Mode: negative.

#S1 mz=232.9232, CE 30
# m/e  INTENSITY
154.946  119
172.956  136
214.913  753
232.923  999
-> Reads as inorganic or metal-containing ion. Elutes at 1.5 min.

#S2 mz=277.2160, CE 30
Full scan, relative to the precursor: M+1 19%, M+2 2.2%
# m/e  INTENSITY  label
194.937  7
233.227  15  C17H29- (CO2 lost)
259.206  16  C18H27O- (H2O lost)
277.216  999  precursor
-> Ion formula probably C18H29O2-. Elutes at 1.5 min.

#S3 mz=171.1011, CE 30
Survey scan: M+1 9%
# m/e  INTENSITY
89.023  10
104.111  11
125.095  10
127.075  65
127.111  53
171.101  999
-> Ion formula probably C9H15O3-. Elutes at 1.5 min.

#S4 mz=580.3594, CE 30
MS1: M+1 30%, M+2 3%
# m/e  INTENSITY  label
281.247  999  C18H33O2-
506.323  252  C25H49NO7P- (C3H6O2 lost)
-> A weak lead: LPC 18:1, C26H52NO7P, [M+CH3COO]-. Elutes at 1.5 min.

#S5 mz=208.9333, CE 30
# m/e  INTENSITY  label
154.946  699
172.957  999  C7H3Cl2O- (HCl lost)
178.991  182
-> Ion formula probably C7H4Cl3O-. Elutes at 1.5 min.

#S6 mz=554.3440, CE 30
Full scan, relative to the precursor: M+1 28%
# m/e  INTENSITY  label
78.957  37
224.067  97  C7H15NO5P-
255.232  999  C16H31O2-
480.308  576  C23H47NO7P- (C3H6O2 lost)
-> Probably LPC 16:0, C24H50NO7P, as [M+CH3COO]-. Elutes at 1.5 min.

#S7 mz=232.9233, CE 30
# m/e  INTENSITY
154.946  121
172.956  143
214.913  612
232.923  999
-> Reads as inorganic or metal-containing ion. Elutes at 1.5 min.

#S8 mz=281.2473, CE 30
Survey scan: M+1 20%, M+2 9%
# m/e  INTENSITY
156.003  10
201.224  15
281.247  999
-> Ion formula probably C18H33O2-. This scan alone may not settle the call. Elutes at 1.6 min.

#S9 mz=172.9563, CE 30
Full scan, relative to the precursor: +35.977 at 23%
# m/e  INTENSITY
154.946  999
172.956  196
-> Ion formula probably C7H3Cl2O-. Possibly formed in the source. Elutes at 1.6 min.

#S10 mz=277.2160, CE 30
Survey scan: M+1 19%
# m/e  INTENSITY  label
233.227  6  C17H29- (CO2 lost)
259.206  6  C18H27O- (H2O lost)
275.201  6
277.216  999  precursor
-> The ion is C18H29O2-. Elutes at 1.4 min.

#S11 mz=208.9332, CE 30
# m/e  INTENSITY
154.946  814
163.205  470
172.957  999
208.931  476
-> Ion formula probably C7H4Cl3O-. This scan alone may not settle the call. Elutes at 1.6 min.

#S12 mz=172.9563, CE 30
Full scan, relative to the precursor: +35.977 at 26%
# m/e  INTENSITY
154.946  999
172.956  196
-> Ion formula probably C7H3Cl2O-. Possibly formed in the source. Elutes at 1.5 min.

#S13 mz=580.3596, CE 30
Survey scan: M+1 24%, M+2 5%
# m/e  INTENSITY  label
281.247  999  C18H33O2-
506.323  239  C25H49NO7P- (C3H6O2 lost)
-> A weak lead: LPC 18:1, C26H52NO7P, [M+CH3COO]-. Elutes at 1.4 min.

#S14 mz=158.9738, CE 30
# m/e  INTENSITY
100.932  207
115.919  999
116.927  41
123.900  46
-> Reads as inorganic or metal-containing ion. Elutes at 1.5 min.

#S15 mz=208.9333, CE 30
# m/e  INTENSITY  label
154.946  532
172.956  999  C7H3Cl2O- (HCl lost)
-> The ion is C7H4Cl3O-. This scan alone may not settle the call. Elutes at 1.4 min.

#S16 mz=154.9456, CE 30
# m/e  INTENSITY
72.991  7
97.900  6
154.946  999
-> Ion formula probably C7HCl2-. Possibly formed in the source. Elutes at 1.5 min.

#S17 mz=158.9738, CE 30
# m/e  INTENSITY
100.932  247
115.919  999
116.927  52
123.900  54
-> Reads as inorganic or metal-containing ion. Elutes at 1.5 min.

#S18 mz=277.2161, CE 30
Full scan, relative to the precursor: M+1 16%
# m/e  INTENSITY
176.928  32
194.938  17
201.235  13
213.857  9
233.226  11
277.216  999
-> The ion is C18H29O2-. This scan alone may not settle the call. Elutes at 1.6 min.

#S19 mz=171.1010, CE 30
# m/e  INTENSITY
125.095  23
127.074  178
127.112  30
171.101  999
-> Ion formula probably C9H15O3-. Elutes at 1.5 min.

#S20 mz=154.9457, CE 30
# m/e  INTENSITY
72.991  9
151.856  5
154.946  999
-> Ion formula probably C7HCl2-. Possibly formed in the source. Elutes at 1.4 min.

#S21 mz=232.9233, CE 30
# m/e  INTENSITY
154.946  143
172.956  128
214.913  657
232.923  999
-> Reads as inorganic or metal-containing ion. Elutes at 1.4 min.

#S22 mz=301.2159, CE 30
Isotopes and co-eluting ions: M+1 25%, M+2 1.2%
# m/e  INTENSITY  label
196.773  77
203.179  80  C15H23- (C5H6O2 lost)
257.226  293  C19H29- (CO2 lost)
289.889  16
301.216  999  precursor
-> Likely formula C20H30O2 ([M-H]-, ion C20H29O2-). Elutes at 1.4 min.

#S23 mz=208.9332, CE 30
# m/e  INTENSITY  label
91.093  234
121.028  264
146.862  238
154.946  999
172.956  921  C7H3Cl2O- (HCl lost)
-> Ion formula probably C7H4Cl3O-. Elutes at 1.5 min.

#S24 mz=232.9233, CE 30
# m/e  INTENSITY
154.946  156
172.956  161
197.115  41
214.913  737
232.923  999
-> Reads as inorganic or metal-containing ion. Elutes at 1.6 min.

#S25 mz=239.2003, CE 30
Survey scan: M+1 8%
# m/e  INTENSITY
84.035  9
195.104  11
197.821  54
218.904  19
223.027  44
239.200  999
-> Ion formula probably C15H27O2-. Elutes at 1.4 min.

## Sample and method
Acquired on: Thermo Q Exactive Plus Orbitrap
Run type: pooled QC
Method: CSH, negative mode
Sample: material: Jejunum
Project: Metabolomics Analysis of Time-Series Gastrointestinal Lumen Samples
